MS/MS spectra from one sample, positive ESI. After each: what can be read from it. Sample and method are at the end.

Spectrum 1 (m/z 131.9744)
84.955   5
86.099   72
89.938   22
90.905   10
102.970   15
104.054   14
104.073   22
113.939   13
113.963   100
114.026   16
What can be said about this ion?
Reads as inorganic or metal-containing ion. Estimated probability 0.80. RT 1.8 min.

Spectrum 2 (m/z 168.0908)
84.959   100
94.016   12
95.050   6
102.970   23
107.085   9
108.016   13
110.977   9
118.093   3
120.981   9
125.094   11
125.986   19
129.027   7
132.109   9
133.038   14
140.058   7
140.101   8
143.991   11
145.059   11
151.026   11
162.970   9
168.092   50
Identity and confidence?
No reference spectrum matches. No formula scored well. RT 2.6 min.

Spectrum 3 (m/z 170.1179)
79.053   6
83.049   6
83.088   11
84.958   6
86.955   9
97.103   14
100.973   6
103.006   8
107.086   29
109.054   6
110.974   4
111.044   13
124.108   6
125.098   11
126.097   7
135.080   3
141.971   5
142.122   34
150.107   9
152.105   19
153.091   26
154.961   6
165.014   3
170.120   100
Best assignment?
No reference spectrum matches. Ranked ion formulas (unconfirmed): C9H16NO2+, score 0.94. If right, neutral C9H15NO2, [M+H]+. Assuming C9H16NO2+: fragment formulas: 153.091 C9H13O2+, 142.122 C8H16NO+, 135.080 C9H11O+, 111.044 C6H7O2+, 107.086 C8H11+, 83.049 C5H7O+. Neutral losses: NH3 to 153.091, CO to 142.122, C3H9N to 111.044. RT 3.0 min.

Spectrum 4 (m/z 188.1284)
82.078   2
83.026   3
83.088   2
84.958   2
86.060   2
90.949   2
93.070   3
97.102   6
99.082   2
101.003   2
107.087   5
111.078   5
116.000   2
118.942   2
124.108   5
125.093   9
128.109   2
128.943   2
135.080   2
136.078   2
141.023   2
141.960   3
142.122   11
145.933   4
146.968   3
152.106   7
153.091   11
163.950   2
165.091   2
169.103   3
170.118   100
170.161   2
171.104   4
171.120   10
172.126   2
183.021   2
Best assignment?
Ion C9H18NO3+, likely [M+H]+ of C9H17NO3; structure open. This scan alone may not settle the call. Estimated probability 0.92. RT 3.0 min.
Possible structures for C9H17NO3 [M+H]+ (probability): 9-amino-9-oxononanoic acid, NC(=O)CCCCCCCC(=O)O 0.28; 3-(2-amino-2-oxoethyl)-5-methylhexanoic acid, CC(C)CC(CC(N)=O)CC(=O)O 0.05; something else 0.67

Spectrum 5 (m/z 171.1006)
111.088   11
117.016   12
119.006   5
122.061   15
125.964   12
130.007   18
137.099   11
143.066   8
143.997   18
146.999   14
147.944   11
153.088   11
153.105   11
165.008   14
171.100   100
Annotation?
Ion formula probably C9H15O3+. This scan alone may not settle the call. Much of the strong signal is not assigned to this ion. RT 3.7 min.

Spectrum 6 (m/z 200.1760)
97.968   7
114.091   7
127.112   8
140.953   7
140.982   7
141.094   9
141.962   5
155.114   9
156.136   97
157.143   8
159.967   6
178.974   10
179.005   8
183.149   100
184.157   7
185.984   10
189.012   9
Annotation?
The ion is C10H22N3O+. This scan alone may not settle the call. Much of the strong signal is not assigned to this ion. RT 3.8 min.

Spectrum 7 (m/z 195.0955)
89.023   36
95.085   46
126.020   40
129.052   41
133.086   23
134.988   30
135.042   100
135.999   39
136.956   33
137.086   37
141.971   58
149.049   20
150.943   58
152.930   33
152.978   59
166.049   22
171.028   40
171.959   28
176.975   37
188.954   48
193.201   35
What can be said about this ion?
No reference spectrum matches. No formula scored well. RT 4.4 min.

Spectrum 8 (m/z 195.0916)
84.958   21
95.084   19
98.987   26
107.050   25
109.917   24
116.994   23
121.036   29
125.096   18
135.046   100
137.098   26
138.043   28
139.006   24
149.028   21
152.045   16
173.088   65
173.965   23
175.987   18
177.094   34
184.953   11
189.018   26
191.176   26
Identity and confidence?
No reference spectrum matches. No formula scored well. RT 4.7 min.

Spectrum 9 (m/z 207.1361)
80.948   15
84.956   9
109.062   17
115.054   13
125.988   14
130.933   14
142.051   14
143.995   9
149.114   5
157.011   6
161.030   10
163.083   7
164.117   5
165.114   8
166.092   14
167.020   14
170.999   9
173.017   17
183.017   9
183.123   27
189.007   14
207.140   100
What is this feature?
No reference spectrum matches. No formula scored well. RT 4.9 min.

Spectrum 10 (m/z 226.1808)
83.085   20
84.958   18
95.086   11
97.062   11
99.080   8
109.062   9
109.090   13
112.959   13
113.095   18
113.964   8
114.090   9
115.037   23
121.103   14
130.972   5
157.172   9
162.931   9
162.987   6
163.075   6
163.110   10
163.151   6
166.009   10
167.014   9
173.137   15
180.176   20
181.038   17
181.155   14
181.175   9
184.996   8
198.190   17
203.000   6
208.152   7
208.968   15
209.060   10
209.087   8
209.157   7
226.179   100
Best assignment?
Fragments: 113.095 C7H13O+, 99.080 C6H11O+, 95.086 C7H11+, 83.085 C6H11+. Ion formula probably C13H24NO2+. RT 5.1 min.

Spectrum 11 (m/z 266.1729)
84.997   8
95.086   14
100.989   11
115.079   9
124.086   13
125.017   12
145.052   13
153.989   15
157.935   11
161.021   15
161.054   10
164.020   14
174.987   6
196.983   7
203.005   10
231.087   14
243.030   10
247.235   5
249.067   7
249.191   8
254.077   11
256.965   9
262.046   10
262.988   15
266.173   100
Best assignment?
The ion is C13H25NNaO3+. Another ion of the same compound would help confirm this. RT 5.1 min.

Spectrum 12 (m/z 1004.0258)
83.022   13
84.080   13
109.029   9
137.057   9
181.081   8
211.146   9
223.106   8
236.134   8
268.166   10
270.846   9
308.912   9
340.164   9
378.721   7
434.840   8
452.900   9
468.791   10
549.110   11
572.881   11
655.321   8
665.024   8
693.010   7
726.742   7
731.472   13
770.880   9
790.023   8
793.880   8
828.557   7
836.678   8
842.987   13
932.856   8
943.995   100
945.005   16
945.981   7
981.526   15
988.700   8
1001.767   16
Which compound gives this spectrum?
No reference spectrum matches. No formula scored well. RT 5.2 min.

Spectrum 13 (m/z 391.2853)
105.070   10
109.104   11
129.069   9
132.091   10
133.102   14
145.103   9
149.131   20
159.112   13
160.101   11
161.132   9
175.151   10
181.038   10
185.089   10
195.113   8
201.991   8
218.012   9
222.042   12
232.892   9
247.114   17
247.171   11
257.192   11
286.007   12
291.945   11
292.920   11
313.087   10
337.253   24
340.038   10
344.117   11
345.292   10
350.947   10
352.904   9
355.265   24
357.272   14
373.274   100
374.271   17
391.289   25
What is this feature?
Peaks explained: 373.274 C24H37O3+, 337.253 C24H33O+, 161.132 C12H17+, 133.102 C10H13+, 105.070 C8H9+. The ion is C24H39O4+. RT 5.7 min.

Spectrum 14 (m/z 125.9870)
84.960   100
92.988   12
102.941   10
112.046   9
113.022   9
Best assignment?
Ion formula probably C3H6Cl2N+. Estimated probability 0.62. RT 5.8 min.

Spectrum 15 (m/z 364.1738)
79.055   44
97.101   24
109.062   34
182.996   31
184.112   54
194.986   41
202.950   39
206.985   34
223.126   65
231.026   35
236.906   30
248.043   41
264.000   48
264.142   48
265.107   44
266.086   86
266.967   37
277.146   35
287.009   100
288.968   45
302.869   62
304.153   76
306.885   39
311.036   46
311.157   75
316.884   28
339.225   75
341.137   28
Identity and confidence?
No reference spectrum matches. No formula scored well. Neutral losses: C2H4O2 to 304.153, C6H12O6 to 184.112. RT 5.8 min.

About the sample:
Instrument: maXis 4G
This injection: run type: blank
Title: Nobel twin study blood plasma
Keywords: blood, serum, twins, NAFLD, Cirrhosis
Accession: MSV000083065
